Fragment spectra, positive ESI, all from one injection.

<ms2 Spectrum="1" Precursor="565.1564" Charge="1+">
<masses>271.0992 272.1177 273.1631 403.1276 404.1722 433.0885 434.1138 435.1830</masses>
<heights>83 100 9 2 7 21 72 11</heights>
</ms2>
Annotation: Best ion formula, uncertain: C26H29O14+. This scan alone may not settle the call. Much of the strong signal is not assigned to this ion. Eluted at 46.1 min. Energy setting: 35.

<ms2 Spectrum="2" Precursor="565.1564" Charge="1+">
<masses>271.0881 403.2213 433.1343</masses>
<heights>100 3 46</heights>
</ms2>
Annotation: Best ion formula, uncertain: C26H29O14+. This scan alone may not settle the call. Much of the strong signal is not assigned to this ion. Eluted at 46.1 min. Energy setting: 35.

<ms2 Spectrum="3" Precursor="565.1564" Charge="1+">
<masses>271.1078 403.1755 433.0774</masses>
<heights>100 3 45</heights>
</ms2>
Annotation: Best ion formula, uncertain: C26H29O14+. This scan alone may not settle the call. Much of the strong signal is not assigned to this ion. Eluted at 46.1 min. Energy setting: 35.

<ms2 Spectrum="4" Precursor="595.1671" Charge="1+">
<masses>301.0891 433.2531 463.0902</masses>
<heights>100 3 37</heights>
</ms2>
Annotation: Best ion formula, uncertain: C27H31O15+. This scan alone may not settle the call. Eluted at 46.1 min. Energy setting: 35.

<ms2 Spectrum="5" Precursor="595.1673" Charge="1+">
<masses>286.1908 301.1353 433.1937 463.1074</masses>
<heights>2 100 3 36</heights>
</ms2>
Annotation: Composition C27H31O15+; not identified further. This scan alone may not settle the call. Much of the strong signal is not assigned to this ion. Eluted at 46.2 min. Energy setting: 35.

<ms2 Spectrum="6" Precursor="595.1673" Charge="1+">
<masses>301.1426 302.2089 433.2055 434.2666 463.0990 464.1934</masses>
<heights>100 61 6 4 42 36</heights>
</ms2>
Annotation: Composition C27H31O15+; not identified further. This scan alone may not settle the call. Eluted at 46.2 min. Energy setting: 35.

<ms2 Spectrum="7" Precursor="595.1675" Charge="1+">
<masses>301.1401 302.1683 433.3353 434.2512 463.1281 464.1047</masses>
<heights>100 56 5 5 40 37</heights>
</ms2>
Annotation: Composition C27H31O15+; not identified further. This scan alone may not settle the call. Much of the strong signal is not assigned to this ion. Eluted at 46.2 min. Energy setting: 35.

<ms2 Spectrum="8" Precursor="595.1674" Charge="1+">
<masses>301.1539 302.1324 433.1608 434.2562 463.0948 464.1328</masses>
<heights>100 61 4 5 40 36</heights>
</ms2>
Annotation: Best ion formula, uncertain: C27H31O15+. This scan alone may not settle the call. Much of the strong signal is not assigned to this ion. Eluted at 46.3 min. Energy setting: 35.

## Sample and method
Listed for the study as a whole: Petroselinum crispum, blank sample
Acquired on: LTQ-FT (Thermo Fisher Scientific)
This injection: organism: Petroselinum crispum; tissue: root; treatment: cultivation shelf grown; cultivar: Paramount
Study: LC-MS analysis of parsley
